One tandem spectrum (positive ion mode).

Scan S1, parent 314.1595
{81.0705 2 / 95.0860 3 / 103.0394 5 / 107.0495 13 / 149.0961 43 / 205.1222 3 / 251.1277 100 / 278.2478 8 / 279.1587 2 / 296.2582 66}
Ion formula probably C15H24NO6+. (p = 0.81). Observed at 406 s.

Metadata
Source given for the study: environmental samples
Acquired on: Q Exactive
Sample metadata: setting: nearshore; extract: solid phase extraction (PPL), methanol elution; material: seawater dissolved organic matter; depth (m): 11; method: C18 reverse phase, Q Exactive
Title: DOM samples from Aruba 2019
MassIVE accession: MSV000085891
